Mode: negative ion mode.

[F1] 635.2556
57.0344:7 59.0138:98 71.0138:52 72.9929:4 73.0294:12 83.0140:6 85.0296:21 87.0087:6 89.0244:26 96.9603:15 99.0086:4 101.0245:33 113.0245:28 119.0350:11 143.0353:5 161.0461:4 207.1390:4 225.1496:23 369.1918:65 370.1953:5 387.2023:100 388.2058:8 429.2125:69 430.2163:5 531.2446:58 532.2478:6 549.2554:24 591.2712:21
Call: Likely formula C28H44O16 ([M-H]-, ion C28H43O16-). Energy setting: 27.5.
Assigned peaks: 549.2554 C25H41O13- loss of C3H2O3; 531.2446 C25H39O12- loss of C3H4O4; 387.2023 C19H31O8-; 369.1918 C19H29O7-; 225.1496 C13H21O3-; 161.0461 C6H9O5-; 143.0353 C6H7O4-; 119.0350 C4H7O4-; 113.0245 C5H5O3-; 101.0245 C4H5O3-; 99.0086 C4H3O3-; 89.0244 C3H5O3-; 87.0087 C3H3O3-; 85.0296 C4H5O2-; 83.0140 C4H3O2-; 73.0294 C3H5O2-; 72.9929 C2HO3-; 71.0138 C3H3O2-; 59.0138 C2H3O2-; 57.0344 C3H5O-

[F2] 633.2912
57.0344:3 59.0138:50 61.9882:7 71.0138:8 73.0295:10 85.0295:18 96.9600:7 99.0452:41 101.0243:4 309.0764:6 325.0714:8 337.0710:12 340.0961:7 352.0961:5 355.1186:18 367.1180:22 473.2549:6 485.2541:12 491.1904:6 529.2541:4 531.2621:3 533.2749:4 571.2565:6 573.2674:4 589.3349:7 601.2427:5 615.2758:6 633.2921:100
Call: Small ions: 101.0243 C4H5O3-, 99.0452 C5H7O2-, 85.0295 C4H5O2-, 73.0295 C3H5O2-, 71.0138 C3H3O2-, 59.0138 C2H3O2-, 57.0344 C3H5O-. Energy setting: 27.5.

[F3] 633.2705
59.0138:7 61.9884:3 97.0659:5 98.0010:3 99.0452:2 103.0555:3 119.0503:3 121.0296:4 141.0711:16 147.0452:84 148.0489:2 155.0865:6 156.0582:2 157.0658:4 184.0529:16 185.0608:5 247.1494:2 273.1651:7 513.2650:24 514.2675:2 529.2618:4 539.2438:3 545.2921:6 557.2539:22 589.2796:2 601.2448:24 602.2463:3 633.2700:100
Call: Tentative composition C36H41O10-. Energy setting: 27.5.
Assigned peaks: 633.2700 C36H41O10- (precursor); 601.2448 C35H37O9- loss of CH4O; 545.2921 C34H41O6- loss of C2O4; 529.2618 C33H37O6- loss of C3H4O4; 513.2650 C33H37O5- loss of C3H4O5; 273.1651 C21H21-; 185.0608 C12H9O2-; 184.0529 C12H8O2-•; 157.0658 C11H9O-; 155.0865 C12H11-; 147.0452 C9H7O2-; 141.0711 C11H9-; 121.0296 C7H5O2-; 97.0659 C6H9O-; 59.0138 C2H3O2-

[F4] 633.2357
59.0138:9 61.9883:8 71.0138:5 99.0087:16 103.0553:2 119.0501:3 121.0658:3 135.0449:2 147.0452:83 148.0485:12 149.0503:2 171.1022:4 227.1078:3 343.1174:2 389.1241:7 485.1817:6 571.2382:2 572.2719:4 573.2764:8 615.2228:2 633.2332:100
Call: Small ions: 99.0087 C4H3O3-, 71.0138 C3H3O2-, 59.0138 C2H3O2-. Energy setting: 27.5.

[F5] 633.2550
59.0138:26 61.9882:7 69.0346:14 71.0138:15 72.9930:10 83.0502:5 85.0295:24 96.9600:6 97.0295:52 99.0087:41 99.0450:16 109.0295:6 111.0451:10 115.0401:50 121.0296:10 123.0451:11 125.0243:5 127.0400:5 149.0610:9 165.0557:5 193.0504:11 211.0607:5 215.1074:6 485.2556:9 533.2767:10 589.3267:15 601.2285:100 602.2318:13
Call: Tentative composition C32H41O13-. Energy setting: 27.5.
Assigned peaks: 533.2767 C29H41O9- loss of C3O4; 485.2556 C28H37O7- loss of C4H4O6; 215.1074 C14H15O2-; 193.0504 C10H9O4-; 165.0557 C9H9O3-; 149.0610 C9H9O2-; 127.0400 C6H7O3-; 125.0243 C6H5O3-; 123.0451 C7H7O2-; 121.0296 C7H5O2-; 115.0401 C5H7O3-; 111.0451 C6H7O2-; 109.0295 C6H5O2-; 99.0450 C5H7O2-; 99.0087 C4H3O3-; 97.0295 C5H5O2-; 85.0295 C4H5O2-; 83.0502 C5H7O-; 72.9930 C2HO3-; 71.0138 C3H3O2-; 69.0346 C4H5O-; 59.0138 C2H3O2-

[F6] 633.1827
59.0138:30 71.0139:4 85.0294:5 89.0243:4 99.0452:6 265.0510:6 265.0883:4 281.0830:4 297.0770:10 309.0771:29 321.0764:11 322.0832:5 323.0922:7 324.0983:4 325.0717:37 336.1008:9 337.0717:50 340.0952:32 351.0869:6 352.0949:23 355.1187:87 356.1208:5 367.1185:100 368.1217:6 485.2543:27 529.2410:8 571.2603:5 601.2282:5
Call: Likely formula C30H34O15 ([M-H]-, ion C30H33O15-). Energy setting: 27.5.
Assigned peaks: 355.1187 C20H19O6-; 340.0952 C19H16O6-•; 337.0717 C19H13O6-; 325.0717 C18H13O6-; 309.0771 C18H13O5-; 297.0770 C17H13O5-; 265.0510 C16H9O4-; 99.0452 C5H7O2-; 85.0294 C4H5O2-; 71.0139 C3H3O2-; 59.0138 C2H3O2-

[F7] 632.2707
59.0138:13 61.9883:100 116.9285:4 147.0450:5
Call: Tentative formulas, best first: C32H42NO12-, score 0.48. Small ions: 59.0138 C2H3O2-. Energy setting: 27.5.

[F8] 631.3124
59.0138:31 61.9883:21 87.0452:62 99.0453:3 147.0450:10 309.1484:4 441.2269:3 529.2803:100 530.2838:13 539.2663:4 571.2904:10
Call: Composition C34H47O11-; not identified further. Energy setting: 27.5.

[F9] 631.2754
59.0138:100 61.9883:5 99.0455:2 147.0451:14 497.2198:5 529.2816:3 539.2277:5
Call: Tentative composition C33H43O12-. Energy setting: 27.5.
Assigned peaks: 497.2198 C28H33O8- loss of C5H10O4; 147.0451 C9H7O2-; 59.0138 C2H3O2-

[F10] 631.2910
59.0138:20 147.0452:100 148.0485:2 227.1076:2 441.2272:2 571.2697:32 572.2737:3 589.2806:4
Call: Tentative composition C37H43O9-. Energy setting: 27.5.
Assigned peaks: 147.0452 C9H7O2-; 59.0138 C2H3O2-

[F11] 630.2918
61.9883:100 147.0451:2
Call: Tentative composition C33H44NO11-. Energy setting: 27.5.

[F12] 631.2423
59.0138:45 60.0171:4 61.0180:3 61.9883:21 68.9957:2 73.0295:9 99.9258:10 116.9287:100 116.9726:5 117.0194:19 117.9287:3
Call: Small ions: 73.0295 C3H5O2-, 59.0138 C2H3O2-. Energy setting: 27.5.

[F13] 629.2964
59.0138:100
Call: Tentative composition C34H45O11-. Energy setting: 27.5.
Assigned peaks: 59.0138 C2H3O2-

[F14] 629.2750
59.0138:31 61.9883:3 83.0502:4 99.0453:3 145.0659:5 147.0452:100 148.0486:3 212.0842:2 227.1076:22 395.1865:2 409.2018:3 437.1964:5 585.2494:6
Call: Tentative composition C37H41O9-. Energy setting: 27.5.
Assigned peaks: 585.2494 C35H37O8- loss of C2H4O; 227.1076 C15H15O2-; 147.0452 C9H7O2-; 145.0659 C10H9O-; 59.0138 C2H3O2-

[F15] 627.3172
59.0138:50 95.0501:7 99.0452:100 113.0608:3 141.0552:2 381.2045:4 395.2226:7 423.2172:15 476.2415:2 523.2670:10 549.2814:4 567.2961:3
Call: Tentative composition C35H47O10-. Energy setting: 27.5.
Assigned peaks: 395.2226 C25H31O4-; 99.0452 C5H7O2-; 95.0501 C6H7O-; 59.0138 C2H3O2-

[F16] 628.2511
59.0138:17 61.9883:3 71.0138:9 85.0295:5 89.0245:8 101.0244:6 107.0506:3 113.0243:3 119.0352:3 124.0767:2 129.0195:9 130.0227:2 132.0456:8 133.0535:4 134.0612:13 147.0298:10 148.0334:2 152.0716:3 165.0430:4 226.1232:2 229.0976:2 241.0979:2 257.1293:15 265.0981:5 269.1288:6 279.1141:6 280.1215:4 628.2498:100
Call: Small ions: 129.0195 C5H5O4-, 124.0767 C7H10NO-, 119.0352 C4H7O4-, 113.0243 C5H5O3-, 107.0506 C7H7O-, 101.0244 C4H5O3-, 89.0245 C3H5O3-, 85.0295 C4H5O2-, 71.0138 C3H3O2-, 59.0138 C2H3O2-. Energy setting: 27.5.

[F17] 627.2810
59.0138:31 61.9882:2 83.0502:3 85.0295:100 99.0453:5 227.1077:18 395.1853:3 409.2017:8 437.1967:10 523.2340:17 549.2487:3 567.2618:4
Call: Tentative composition C34H43O11-. Energy setting: 27.5.
Assigned peaks: 567.2618 C32H39O9- loss of C2H4O2; 523.2340 C30H35O8- loss of C4H8O3; 437.1967 C26H29O6- loss of C8H14O5; 227.1077 C15H15O2-; 99.0453 C5H7O2-; 85.0295 C4H5O2-; 59.0138 C2H3O2-

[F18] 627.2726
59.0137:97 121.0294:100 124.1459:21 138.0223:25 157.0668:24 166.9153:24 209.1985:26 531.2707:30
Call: Small ions: 121.0294 C7H5O2-, 59.0137 C2H3O2-. Energy setting: 27.5.

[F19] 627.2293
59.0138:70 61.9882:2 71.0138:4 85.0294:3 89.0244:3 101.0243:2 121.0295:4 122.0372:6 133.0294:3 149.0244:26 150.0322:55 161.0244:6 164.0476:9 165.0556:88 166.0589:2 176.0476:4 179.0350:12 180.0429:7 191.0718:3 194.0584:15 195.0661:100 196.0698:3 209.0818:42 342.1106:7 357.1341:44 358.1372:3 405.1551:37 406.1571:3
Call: Tentatively Citrusin B, COc1cc(C(O)C(CO)Oc2c(OC)cc(C=CCO)cc2OC)ccc1OC1OC(CO)C(O)C(O)C1O or a related isomer (C27H36O13, [M+CH3COO]-). Class: Lignan glycosides. Energy setting: 27.5.
Assigned peaks: 209.0818 C11H13O4-; 195.0661 C10H11O4-; 194.0584 C10H10O4-•; 179.0350 C9H7O4-; 165.0556 C9H9O3-; 161.0244 C9H5O3-; 150.0322 C8H6O3-•; 149.0244 C8H5O3-; 71.0138 C3H3O2-; 59.0138 C2H3O2-
Structure candidates for C27H36O13 [M+CH3COO]-, most likely first: Citrusin B, COc1cc(C(O)C(CO)Oc2c(OC)cc(C=CCO)cc2OC)ccc1OC1OC(CO)C(O)C(O)C1O, p=0.38; not listed, p=0.62

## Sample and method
Study organism: Melia azedarach
MS platform: Q Exactive
Project: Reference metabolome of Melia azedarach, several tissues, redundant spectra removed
